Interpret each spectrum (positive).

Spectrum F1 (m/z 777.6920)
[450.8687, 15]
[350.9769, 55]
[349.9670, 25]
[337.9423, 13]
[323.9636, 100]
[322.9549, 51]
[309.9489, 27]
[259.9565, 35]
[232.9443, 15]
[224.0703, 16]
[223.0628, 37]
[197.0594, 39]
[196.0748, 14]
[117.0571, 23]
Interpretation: Composition C47H94NaO6+; not identified further. Some main peaks are unassigned, so the spectrum may be mixed.

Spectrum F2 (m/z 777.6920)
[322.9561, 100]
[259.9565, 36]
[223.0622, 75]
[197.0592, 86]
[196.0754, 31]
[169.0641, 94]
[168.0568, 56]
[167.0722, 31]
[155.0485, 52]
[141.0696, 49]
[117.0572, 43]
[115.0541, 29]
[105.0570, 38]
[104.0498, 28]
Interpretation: Composition C47H94NaO6+; not identified further.

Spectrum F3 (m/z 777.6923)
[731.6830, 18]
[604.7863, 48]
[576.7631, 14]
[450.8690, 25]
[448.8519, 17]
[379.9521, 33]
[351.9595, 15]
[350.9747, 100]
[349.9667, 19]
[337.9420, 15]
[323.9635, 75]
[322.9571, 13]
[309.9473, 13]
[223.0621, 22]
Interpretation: Composition C47H94NaO6+; not identified further. Some main peaks are unassigned, so the spectrum may be mixed.

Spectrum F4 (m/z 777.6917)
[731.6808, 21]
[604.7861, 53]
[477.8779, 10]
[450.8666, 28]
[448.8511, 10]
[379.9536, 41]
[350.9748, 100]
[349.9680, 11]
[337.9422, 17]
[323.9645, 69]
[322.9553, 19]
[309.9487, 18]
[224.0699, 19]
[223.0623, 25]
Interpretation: Composition C47H94NaO6+; not identified further. Some main peaks are unassigned, so the spectrum may be mixed.

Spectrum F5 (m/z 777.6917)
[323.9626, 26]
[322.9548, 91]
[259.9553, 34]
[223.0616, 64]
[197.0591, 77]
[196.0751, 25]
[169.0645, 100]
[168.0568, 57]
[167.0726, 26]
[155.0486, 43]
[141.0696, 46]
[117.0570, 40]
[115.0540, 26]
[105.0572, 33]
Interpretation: Composition C47H94NaO6+; not identified further.

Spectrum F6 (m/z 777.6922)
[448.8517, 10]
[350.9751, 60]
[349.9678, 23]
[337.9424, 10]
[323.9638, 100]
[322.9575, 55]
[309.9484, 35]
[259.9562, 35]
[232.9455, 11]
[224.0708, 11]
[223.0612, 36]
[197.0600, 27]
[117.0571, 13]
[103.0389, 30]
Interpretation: Composition C47H94NaO6+; not identified further. Some main peaks are unassigned, so the spectrum may be mixed.

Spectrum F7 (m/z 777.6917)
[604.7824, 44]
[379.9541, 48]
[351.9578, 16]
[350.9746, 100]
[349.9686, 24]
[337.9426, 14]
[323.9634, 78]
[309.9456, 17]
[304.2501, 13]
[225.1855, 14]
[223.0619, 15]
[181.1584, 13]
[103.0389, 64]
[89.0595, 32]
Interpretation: Composition C47H94NaO6+; not identified further. A better scan would help confirm this. Some main peaks are unassigned, so the spectrum may be mixed.

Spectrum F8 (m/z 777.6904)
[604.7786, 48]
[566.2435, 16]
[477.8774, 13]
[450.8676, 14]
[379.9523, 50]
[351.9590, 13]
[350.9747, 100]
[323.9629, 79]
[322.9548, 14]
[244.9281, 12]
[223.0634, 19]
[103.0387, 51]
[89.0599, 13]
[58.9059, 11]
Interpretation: Composition C47H94NaO6+; not identified further. A better scan would help confirm this. Some main peaks are unassigned, so the spectrum may be mixed.

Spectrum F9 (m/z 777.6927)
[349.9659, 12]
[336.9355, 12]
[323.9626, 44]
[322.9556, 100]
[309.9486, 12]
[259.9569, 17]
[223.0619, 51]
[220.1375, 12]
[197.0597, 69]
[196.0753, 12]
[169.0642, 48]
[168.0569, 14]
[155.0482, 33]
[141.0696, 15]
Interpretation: Composition C47H94NaO6+; not identified further. A better scan would help confirm this. Some main peaks are unassigned, so the spectrum may be mixed.

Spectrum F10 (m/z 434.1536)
[412.0979, 6]
[364.0818, 6]
[275.0414, 5]
[242.1176, 24]
[220.1563, 7]
[182.0962, 100]
[181.0860, 31]
[180.0808, 23]
[170.0960, 10] C12H12N+
[169.0884, 51] C12H11N+•
[168.0805, 38]
[167.0725, 11]
[162.8210, 5]
[148.0515, 28] C4H7FN3O2+
Interpretation: Likely Ramatroban, O=C(O)CCn1c2c(c3ccccc31)CC(NS(=O)(=O)c1ccc(F)cc1)CC2 (C21H21FN2O4S, [M+NH4]+). Likely class: Indoles and derivatives. Confidence 0.73.
Chance of each structure for C21H21FN2O4S [M+NH4]+: Ramatroban, O=C(O)CCn1c2c(c3ccccc31)CC(NS(=O)(=O)c1ccc(F)cc1)CC2: 0.73; COC(=O)Cn1c2c(c3ccccc31)CC(NS(=O)(=O)c1ccc(F)cc1)CC2 (in silico): 0.03; other: 0.24

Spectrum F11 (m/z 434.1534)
[242.1179, 68]
[233.9782, 9]
[216.1018, 16]
[182.0961, 100]
[181.0855, 50] C10H13O3+
[169.0884, 45] C12H11N+•
[168.0808, 12]
[148.0518, 12] C4H7FN3O2+
Interpretation: Likely Ramatroban, O=C(O)CCn1c2c(c3ccccc31)CC(NS(=O)(=O)c1ccc(F)cc1)CC2 (C21H21FN2O4S, [M+NH4]+). Likely class: Indoles and derivatives. Confidence 0.72.
Chance of each structure for C21H21FN2O4S [M+NH4]+: Ramatroban, O=C(O)CCn1c2c(c3ccccc31)CC(NS(=O)(=O)c1ccc(F)cc1)CC2: 0.72; COC(=O)Cn1c2c(c3ccccc31)CC(NS(=O)(=O)c1ccc(F)cc1)CC2 (in silico): 0.03; other: 0.25

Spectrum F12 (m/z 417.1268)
[357.1058, 2]
[242.1172, 100] C15H16NO2+ from *C1CCc2c(c3ccccc3n2CCC(=O)O)C1
[216.1020, 5]
[215.9691, 2]
[182.0964, 4]
Interpretation: Likely Ramatroban, O=C(O)CCn1c2c(c3ccccc31)CC(NS(=O)(=O)c1ccc(F)cc1)CC2 (C21H21FN2O4S, [M+H]+). Likely class: Indoles and derivatives. Confidence 0.90.
Chance of each structure for C21H21FN2O4S [M+H]+: Ramatroban, O=C(O)CCn1c2c(c3ccccc31)CC(NS(=O)(=O)c1ccc(F)cc1)CC2: 0.90; other: 0.10

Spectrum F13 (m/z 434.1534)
[295.8966, 18]
[222.2642, 19]
[220.1600, 26]
[207.8183, 17]
[182.0958, 100]
[181.0856, 23] C10H13O3+
[180.0812, 19]
[169.0889, 34]
[168.0807, 31]
Interpretation: Tentatively Ramatroban, O=C(O)CCn1c2c(c3ccccc31)CC(NS(=O)(=O)c1ccc(F)cc1)CC2 (C21H21FN2O4S, [M+NH4]+). Likely class: Indoles and derivatives. Confidence 0.70.
Chance of each structure for C21H21FN2O4S [M+NH4]+: Ramatroban, O=C(O)CCn1c2c(c3ccccc31)CC(NS(=O)(=O)c1ccc(F)cc1)CC2: 0.70; COC(=O)Cn1c2c(c3ccccc31)CC(NS(=O)(=O)c1ccc(F)cc1)CC2 (in silico): 0.03; other: 0.27

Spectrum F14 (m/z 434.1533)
[265.1667, 22] C15H23NO3+•
[242.1178, 93]
[220.1594, 40]
[182.0969, 100]
[169.0885, 35]
[168.0799, 26]
[87.0692, 20]
Interpretation: Tentatively Ramatroban, O=C(O)CCn1c2c(c3ccccc31)CC(NS(=O)(=O)c1ccc(F)cc1)CC2 (C21H21FN2O4S, [M+NH4]+). Confidence 0.70.
Chance of each structure for C21H21FN2O4S [M+NH4]+: Ramatroban, O=C(O)CCn1c2c(c3ccccc31)CC(NS(=O)(=O)c1ccc(F)cc1)CC2: 0.70; COC(=O)Cn1c2c(c3ccccc31)CC(NS(=O)(=O)c1ccc(F)cc1)CC2 (in silico): 0.03; other: 0.27

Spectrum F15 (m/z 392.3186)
[392.3188, 100] C21H46NO3S+ (precursor)
[192.0170, 1]
[168.0686, 10] C5H14NO3S+
[71.9343, 1]
Interpretation: Ion formula probably C21H46NO3S+. Confidence 0.54.
Chance of each structure for C21H45NO3S [M+H]+: hexadecyl-dimethyl-(3-sulfopropyl)azanium, CCCCCCCCCCCCCCCC[N+](C)(C)CCCS(=O)(=O)[O-]: 0.39; other: 0.61

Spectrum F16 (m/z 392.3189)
[392.3191, 100] C21H46NO3S+ (precursor)
[306.3416, 2]
[229.2625, 2]
[177.1114, 2]
[168.0690, 12] C5H14NO3S+
[133.0858, 20]
[114.8813, 2]
[102.0673, 10]
[89.0596, 75]
[87.0439, 10] C4H7O2+
[80.0543, 10]
[73.0282, 20] C3H5O2+
[58.0415, 3]
Interpretation: Ion formula probably C21H46NO3S+. Confidence 0.90.
Chance of each structure for C21H45NO3S [M+H]+: hexadecyl-dimethyl-(3-sulfopropyl)azanium, CCCCCCCCCCCCCCCC[N+](C)(C)CCCS(=O)(=O)[O-]: 0.25; other: 0.75

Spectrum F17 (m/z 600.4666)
[214.9250, 8]
[177.1122, 4]
[133.0857, 28] C6H13O3+
[117.0904, 4] C6H13O2+
[89.0596, 100] C4H9O2+
[87.0439, 6] C4H7O2+
[85.1012, 20] C6H13+
[73.0647, 8] C4H9O+
[71.0856, 29] C5H11+
[57.0701, 33] C4H9+
Interpretation: Tentatively Polidocanol, CCCCCCCCCCCCOCCOCCOCCOCCOCCOCCOCCOCCOCCO or a related isomer (C30H62O10, [M+NH4]+). A better scan would help confirm this. Confidence 0.58.
Chance of each structure for C30H62O10 [M+NH4]+: Polidocanol, CCCCCCCCCCCCOCCOCCOCCOCCOCCOCCOCCOCCOCCO: 0.58; CCCCCCCCOCCOCCOCCOCCOCCOCCOCCOCCOCCOCCCC: 0.09; CCCCCCCCCCCCC(O)COCCOCCOCCOCCOCCOCCOCCOCCO: 0.04; CCCCCCOCCOCCOCCOCCOCCOCCOCCOCCOCCOCCCCCC: 0.03; other: 0.26

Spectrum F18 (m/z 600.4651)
[373.0570, 19]
[360.4019, 20]
[220.1602, 28]
[211.1385, 16]
[102.1373, 18]
[89.0597, 67] C4H9O2+
[71.0857, 26] C5H11+
[66.0227, 14]
[57.0701, 100] C4H9+
[55.0544, 18] C4H7+
Interpretation: Tentatively Polidocanol, CCCCCCCCCCCCOCCOCCOCCOCCOCCOCCOCCOCCOCCO or a related isomer (C30H62O10, [M+NH4]+). Likely class: Organooxygen compounds. Confidence 0.62.
Chance of each structure for C30H62O10 [M+NH4]+: Polidocanol, CCCCCCCCCCCCOCCOCCOCCOCCOCCOCCOCCOCCOCCO: 0.62; CCCCCCCCOCCOCCOCCOCCOCCOCCOCCOCCOCCOCCCC: 0.11; CCCCCCCCCCCCC(O)COCCOCCOCCOCCOCCOCCOCCOCCO: 0.05; CCCCCCOCCOCCOCCOCCOCCOCCOCCOCCOCCOCCCCCC: 0.03; other: 0.19

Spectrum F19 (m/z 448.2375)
[370.1907, 100] C24H24N3O+
[292.1438, 7] C18H18N3O+
[252.1127, 4] C15H14N3O+
[119.0854, 40] C9H11+ from *C(C)(C)c1ccccc1
[91.0542, 5] C7H7+
Interpretation: Likely CC(C)(c1ccccc1)c1cc(-n2nc3ccccc3n2)c(O)c(C(C)(C)c2ccccc2)c1 (C30H29N3O, [M+H]+). Likely class: Azoles. Confidence 0.83.
Chance of each structure for C30H29N3O [M+H]+: CC(C)(c1ccccc1)c1cc(-n2nc3ccccc3n2)c(O)c(C(C)(C)c2ccccc2)c1: 0.83; other: 0.17

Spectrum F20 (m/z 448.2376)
[370.1905, 35] C24H24N3O+
[292.1438, 17] C18H18N3O+
[252.1124, 7] C15H14N3O+
[119.0853, 100] C9H11+ from *C(C)(C)c1ccccc1
[91.0541, 31] C7H7+
Interpretation: Likely CC(C)(c1ccccc1)c1cc(-n2nc3ccccc3n2)c(O)c(C(C)(C)c2ccccc2)c1 (C30H29N3O, [M+H]+). Confidence 0.82.
Chance of each structure for C30H29N3O [M+H]+: CC(C)(c1ccccc1)c1cc(-n2nc3ccccc3n2)c(O)c(C(C)(C)c2ccccc2)c1: 0.82; other: 0.18

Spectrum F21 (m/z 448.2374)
[370.1908, 100] C24H24N3O+
[292.1436, 6] C18H18N3O+
[252.1124, 4]
[119.0854, 39] C9H11+ from *C(C)(C)c1ccccc1
[91.0541, 3]
Interpretation: Likely CC(C)(c1ccccc1)c1cc(-n2nc3ccccc3n2)c(O)c(C(C)(C)c2ccccc2)c1 (C30H29N3O, [M+H]+). Likely class: Azoles. Confidence 0.83.
Chance of each structure for C30H29N3O [M+H]+: CC(C)(c1ccccc1)c1cc(-n2nc3ccccc3n2)c(O)c(C(C)(C)c2ccccc2)c1: 0.83; other: 0.17

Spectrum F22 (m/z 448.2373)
[370.1906, 100] C24H24N3O+
[292.1450, 9] C18H18N3O+
[252.1125, 3]
[217.9242, 8]
[119.0855, 39] C9H11+ from *C(C)(C)c1ccccc1
[91.0541, 3]
Interpretation: Likely CC(C)(c1ccccc1)c1cc(-n2nc3ccccc3n2)c(O)c(C(C)(C)c2ccccc2)c1 (C30H29N3O, [M+H]+). Confidence 0.83.
Chance of each structure for C30H29N3O [M+H]+: CC(C)(c1ccccc1)c1cc(-n2nc3ccccc3n2)c(O)c(C(C)(C)c2ccccc2)c1: 0.83; other: 0.17

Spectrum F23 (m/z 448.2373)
[370.1900, 32] C24H24N3O+
[298.6868, 2]
[292.1436, 9] C18H18N3O+
[252.1130, 3]
[220.1569, 3]
[119.0853, 100] C9H11+ from *C(C)(C)c1ccccc1
[91.0542, 32] C7H7+
Interpretation: Likely CC(C)(c1ccccc1)c1cc(-n2nc3ccccc3n2)c(O)c(C(C)(C)c2ccccc2)c1 (C30H29N3O, [M+H]+). Confidence 0.82.
Chance of each structure for C30H29N3O [M+H]+: CC(C)(c1ccccc1)c1cc(-n2nc3ccccc3n2)c(O)c(C(C)(C)c2ccccc2)c1: 0.82; other: 0.18

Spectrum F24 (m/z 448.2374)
[419.2428, 3]
[370.1906, 100] C24H24N3O+
[292.1416, 5]
[252.1130, 3]
[220.1525, 5]
[196.9135, 3]
[119.0853, 33] C9H11+ from *C(C)(C)c1ccccc1
[91.0540, 4]
Interpretation: Likely CC(C)(c1ccccc1)c1cc(-n2nc3ccccc3n2)c(O)c(C(C)(C)c2ccccc2)c1 (C30H29N3O, [M+H]+). Likely class: Azoles. Confidence 0.83.
Chance of each structure for C30H29N3O [M+H]+: CC(C)(c1ccccc1)c1cc(-n2nc3ccccc3n2)c(O)c(C(C)(C)c2ccccc2)c1: 0.83; other: 0.17

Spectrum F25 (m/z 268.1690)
[268.1688, 100] C18H22NO+ (precursor)
[217.9167, 2]
[217.8953, 6]
[212.1064, 3] C14H14NO+
[161.0963, 25] C11H13O+
[150.0533, 2]
[134.0593, 14] C8H8NO+
[89.0601, 2]
[84.9408, 2]
[73.0283, 11]
Interpretation: Likely formula C18H21NO ([M+H]+, ion C18H22NO+). Likely class: Benzene and substituted derivatives. A better scan would help confirm this. Confidence 0.93.
Chance of each structure for C18H21NO [M+H]+: 4-tert-butyl-N-(4-methylphenyl)benzamide, Cc1ccc(NC(=O)c2ccc(C(C)(C)C)cc2)cc1: 0.23; 4-tert-butyl-N-methyl-N-phenylbenzamide, CN(C(=O)c1ccc(C(C)(C)C)cc1)c1ccccc1: 0.04; other: 0.73

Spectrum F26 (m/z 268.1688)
[268.1680, 16] C18H22NO+ (precursor)
[220.1700, 12]
[161.0956, 100] C11H13O+
[134.0597, 33] C8H8NO+
[115.0036, 8]
[73.0283, 17]
Interpretation: Ion formula probably C18H22NO+. Confidence 0.84.
Chance of each structure for C18H21NO [M+H]+: 4-tert-butyl-N-methyl-N-phenylbenzamide, CN(C(=O)c1ccc(C(C)(C)C)cc1)c1ccccc1: 0.22; 4-butyl-N-(4-methylphenyl)benzamide, CCCCc1ccc(C(=O)Nc2ccc(C)cc2)cc1: 0.05; 4-tert-butyl-N-(4-methylphenyl)benzamide, Cc1ccc(NC(=O)c2ccc(C(C)(C)C)cc2)cc1: 0.04; other: 0.69

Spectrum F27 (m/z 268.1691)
[220.1845, 6]
[161.0956, 100] C11H13O+
[161.0632, 4]
[106.0648, 8] C7H8N+
[59.0278, 3]
Interpretation: Ion formula probably C18H22NO+. Confidence 0.90.
